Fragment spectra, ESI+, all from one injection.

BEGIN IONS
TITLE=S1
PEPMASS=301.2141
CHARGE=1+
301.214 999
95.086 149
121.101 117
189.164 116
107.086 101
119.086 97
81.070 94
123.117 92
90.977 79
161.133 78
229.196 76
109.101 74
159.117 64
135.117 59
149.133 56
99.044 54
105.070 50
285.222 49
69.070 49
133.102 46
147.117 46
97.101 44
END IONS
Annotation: Tentative composition C18H30NaO2+. Confidence 0.84. tR 316 s.
Fragment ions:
- 69.070 = C5H9+
- 81.070 = C6H9+
- 95.086 = C7H11+
- 97.101 = C7H13+
- 99.044 = C5H7O2+
- 105.070 = C8H9+ (loss of C10H21NaO2)
- 107.086 = C8H11+ (loss of C10H19NaO2)
- 109.101 = C8H13+ (loss of C10H17NaO2)
- 119.086 = C9H11+ (loss of C9H19NaO2)
- 121.101 = C9H13+ (loss of C9H17NaO2)
- 123.117 = C9H15+ (loss of C9H15NaO2)
- 133.102 = C10H13+ (loss of C8H17NaO2)
- 135.117 = C10H15+ (loss of C8H15NaO2)
- 147.117 = C11H15+ (loss of C7H15NaO2)
- 149.133 = C11H17+ (loss of C7H13NaO2)
- 159.117 = C12H15+ (loss of C6H15NaO2)
- 161.133 = C12H17+ (loss of C6H13NaO2)
- 189.164 = C14H21+ (loss of C4H9NaO2)
- 229.196 = C17H25+ (loss of CH5NaO2)
- 301.214 = C18H30NaO2+ precursor

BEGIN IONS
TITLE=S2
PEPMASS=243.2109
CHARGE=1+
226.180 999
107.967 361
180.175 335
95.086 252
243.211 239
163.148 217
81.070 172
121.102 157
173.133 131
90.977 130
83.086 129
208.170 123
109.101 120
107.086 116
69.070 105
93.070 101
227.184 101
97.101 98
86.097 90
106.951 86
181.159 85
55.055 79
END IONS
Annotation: Tentative composition C18H27+. May be an in-source fragment. tR 318 s.

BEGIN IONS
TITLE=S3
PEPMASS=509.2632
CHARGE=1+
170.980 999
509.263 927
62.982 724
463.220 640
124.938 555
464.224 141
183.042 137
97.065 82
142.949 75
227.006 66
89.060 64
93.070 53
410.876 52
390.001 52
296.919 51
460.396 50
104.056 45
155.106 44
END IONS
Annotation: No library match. No confident formula. By mass alone: 97.065 C6H9O+, 93.070 C7H9+, 89.060 C4H9O2+. tR 422 s.

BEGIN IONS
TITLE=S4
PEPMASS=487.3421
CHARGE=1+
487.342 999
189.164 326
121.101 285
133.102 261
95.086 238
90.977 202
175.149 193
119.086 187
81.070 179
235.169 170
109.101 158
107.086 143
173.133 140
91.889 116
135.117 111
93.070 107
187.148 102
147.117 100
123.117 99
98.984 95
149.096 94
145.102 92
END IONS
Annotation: Tentatively CC1(C(=O)O)CCC2(C)CCC3(C)C(=CC(=O)C4C5(C)CC(O)C(O)C(C)(C)C5CCC43C)C2C1 or a related isomer (C30H46O5, [M+H]+). Confidence 0.50. tR 271 s.
Fragment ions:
- 81.070 = C6H9+
- 93.070 = C7H9+
- 95.086 = C7H11+
- 107.086 = C8H11+
- 109.101 = C8H13+
- 119.086 = C9H11+
- 121.101 = C9H13+
- 123.117 = C9H15+
- 133.102 = C10H13+
- 135.117 = C10H15+
- 145.102 = C11H13+
- 147.117 = C11H15+
- 149.096 = C10H13O+
- 173.133 = C13H17+
- 175.149 = C13H19+
- 187.148 = C14H19+
- 189.164 = C14H21+
- 235.169 = C15H23O2+
- 487.342 = C30H47O5+ precursor
Ranked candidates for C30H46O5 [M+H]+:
- CC1(C(=O)O)CCC2(C)CCC3(C)C(=CC(=O)C4C5(C)CC(O)C(O)C(C)(C)C5CCC43C)C2C1: 0.09
- 24-Hydroxyglycyrrhetic acid, CC1(C(=O)O)CCC2(C)CCC3(C)C(=CC(=O)C4C5(C)CCC(O)C(C)(CO)C5CCC43C)C2C1: 0.05
- CC1(C(=O)O)CCC2(C)CCC3(C)C(=CC(=O)C4C5(C)CCC(O)(O)C(C)(C)C5CCC43C)C2C1: 0.04
- CC1(C(=O)O)CCC2(C)CCC3(C)C(=CC(=O)C4C5(C)CCC(O)C(C)(C)C5C(O)CC43C)C2C1: 0.03
- not listed: 0.79

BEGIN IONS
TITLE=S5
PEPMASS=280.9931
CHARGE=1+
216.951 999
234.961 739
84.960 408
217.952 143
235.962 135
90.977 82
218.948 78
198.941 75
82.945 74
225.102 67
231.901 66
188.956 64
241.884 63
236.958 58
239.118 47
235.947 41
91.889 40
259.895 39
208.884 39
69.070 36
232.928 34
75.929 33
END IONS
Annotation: Reads as inorganic or metal-containing ion. Confidence 0.80. tR 505 s.

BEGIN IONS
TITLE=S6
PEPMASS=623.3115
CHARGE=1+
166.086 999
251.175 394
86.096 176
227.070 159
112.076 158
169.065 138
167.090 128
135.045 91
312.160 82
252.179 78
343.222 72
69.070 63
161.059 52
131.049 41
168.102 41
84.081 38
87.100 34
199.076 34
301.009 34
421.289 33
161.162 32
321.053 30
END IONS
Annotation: Likely O=C(C1C(C=CC=Cc2ccc3c(c2)OCO3)C(C=CC=Cc2ccc3c(c2)OCO3)C1C(=O)N1CCCCC1)N1CCCCC1 (C38H42N2O6, [M+H]+). Confidence 0.73. tR 368 s.
Fragment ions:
- 69.070 = C5H9+
- 86.096 = C5H12N+ from *N1CCCCC1
- 112.076 = C6H10NO+ from *C(=O)N1CCCCC1
- 131.049 = C9H7O+
- 135.045 = C8H7O2+
- 161.059 = C10H9O2+
- 166.086 = C9H12NO2+
- 168.102 = C9H14NO2+
- 169.065 = C12H9O+
- 227.070 = C14H11O3+
- 251.175 = C14H23N2O2+
- 312.160 = C19H22NO3+
- 343.222 = C17H31N2O5+
Ranked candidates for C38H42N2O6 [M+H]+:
- O=C(C1C(C=CC=Cc2ccc3c(c2)OCO3)C(C=CC=Cc2ccc3c(c2)OCO3)C1C(=O)N1CCCCC1)N1CCCCC1: 0.73
- not listed: 0.27

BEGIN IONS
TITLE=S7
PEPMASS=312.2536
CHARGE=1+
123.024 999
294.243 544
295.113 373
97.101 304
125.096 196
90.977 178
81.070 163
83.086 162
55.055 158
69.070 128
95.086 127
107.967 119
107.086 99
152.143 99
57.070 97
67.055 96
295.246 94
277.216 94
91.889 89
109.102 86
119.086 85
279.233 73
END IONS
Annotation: Tentative composition C18H34NO3+. Confidence 0.87. tR 335 s.
Fragment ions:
- 55.055 = C4H7+
- 57.070 = C4H9+
- 67.055 = C5H7+
- 69.070 = C5H9+
- 81.070 = C6H9+
- 83.086 = C6H11+
- 95.086 = C7H11+
- 97.101 = C7H13+
- 107.086 = C8H11+
- 109.102 = C8H13+
- 119.086 = C9H11+ (loss of C9H23NO3)
- 125.096 = C8H13O+ (loss of C10H21NO2)
- 152.143 = C10H18N+ (loss of C8H16O3)
- 277.216 = C18H29O2+ (loss of H2O + NH3)
- 294.243 = C18H32NO2+ (loss of H2O)

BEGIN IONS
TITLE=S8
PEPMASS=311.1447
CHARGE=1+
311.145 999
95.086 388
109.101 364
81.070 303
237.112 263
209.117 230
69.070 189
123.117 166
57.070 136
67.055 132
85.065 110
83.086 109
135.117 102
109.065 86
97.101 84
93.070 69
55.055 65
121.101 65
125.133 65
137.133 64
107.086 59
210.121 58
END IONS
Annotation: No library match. Ranked ion formulas (unconfirmed): C11H23N2O8+ (score 0.24, explains 87%). By mass alone: 137.133 C10H17+, 135.117 C10H15+, 125.133 C9H17+, 123.117 C9H15+, 121.101 C9H13+, 109.101 C8H13+, 109.065 C7H9O+, 107.086 C8H11+, 97.101 C7H13+, 95.086 C7H11+, 93.070 C7H9+, 85.065 C5H9O+, 83.086 C6H11+, 81.070 C6H9+, 69.070 C5H9+, 67.055 C5H7+, 57.070 C4H9+, 55.055 C4H7+. tR 277 s.
